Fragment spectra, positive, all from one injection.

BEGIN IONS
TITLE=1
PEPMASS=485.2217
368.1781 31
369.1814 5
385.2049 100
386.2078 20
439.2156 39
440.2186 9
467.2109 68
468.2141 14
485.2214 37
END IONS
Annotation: Tentative composition C25H30FN4O5+. Elutes at 66 s.
Peak assignments: 485.2214 C25H30FN4O5+ (precursor); 467.2109 C25H28FN4O4+ (loss of H2O); 439.2156 C24H28FN4O3+ (loss of CH2O2)

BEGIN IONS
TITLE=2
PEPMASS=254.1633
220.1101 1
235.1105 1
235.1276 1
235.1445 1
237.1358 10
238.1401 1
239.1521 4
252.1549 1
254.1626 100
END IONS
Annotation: Tentative composition C11H20N5O2+. This scan alone may not settle the call. Elutes at 38 s.

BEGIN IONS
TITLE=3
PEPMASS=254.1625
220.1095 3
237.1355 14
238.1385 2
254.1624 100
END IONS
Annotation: Tentative composition C11H20N5O2+. Elutes at 28 s.
Peak assignments: 254.1624 C11H20N5O2+ (precursor); 237.1355 C11H17N4O2+ (loss of NH3)

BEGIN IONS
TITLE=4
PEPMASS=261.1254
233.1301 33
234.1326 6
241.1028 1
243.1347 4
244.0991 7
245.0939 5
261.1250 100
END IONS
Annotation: Precursor loses CO to 233.1301. Formula candidates: C12H22O4P+ (51% of fragment height). The first would be C12H21O4P as [M+H]+. If C12H22O4P+: main product ions: 245.0939 C11H18O4P+, 233.1301 C11H22O3P+. Elutes at 84 s.

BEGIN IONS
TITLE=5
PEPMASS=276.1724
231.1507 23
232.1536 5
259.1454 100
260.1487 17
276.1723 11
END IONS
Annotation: Tentative composition C15H22N3O2+. Elutes at 48 s.
Peak assignments: 276.1723 C15H22N3O2+ (precursor); 259.1454 C15H19N2O2+ (loss of NH3)

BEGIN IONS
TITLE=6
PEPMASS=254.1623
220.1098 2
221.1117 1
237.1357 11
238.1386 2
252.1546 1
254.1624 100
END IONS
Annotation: Tentative composition C11H20N5O2+. Elutes at 31 s.
Peak assignments: 254.1624 C11H20N5O2+ (precursor); 237.1357 C11H17N4O2+ (loss of NH3)

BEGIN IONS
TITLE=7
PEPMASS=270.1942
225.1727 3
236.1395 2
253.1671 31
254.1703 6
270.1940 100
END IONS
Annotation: Precursor loses NH3 to 253.1671. Elutes at 49 s.

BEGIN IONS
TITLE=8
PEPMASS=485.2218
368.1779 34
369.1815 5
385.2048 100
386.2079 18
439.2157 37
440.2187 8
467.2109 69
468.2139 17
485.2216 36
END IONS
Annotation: Tentative composition C25H30FN4O5+. Elutes at 69 s.
Peak assignments: 485.2216 C25H30FN4O5+ (precursor); 467.2109 C25H28FN4O4+ (loss of H2O); 439.2157 C24H28FN4O3+ (loss of CH2O2); 368.1779 C21H23FN3O2+

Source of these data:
Sample origin: Streptomyces sp. S29
Mass spectrometer: Bruker maXis II
Preparation in this study: Sec-butanol extracts of ISP2 cultures, desferrioxamine-rich fractions, LC-MS on a Bruker maXis II.
Medium: ISP2
Treatment: monoculture (no partner)
Project: Lupine rhizosphere culture collection - Streptomyces sp. S29 coculture dataset
MassIVE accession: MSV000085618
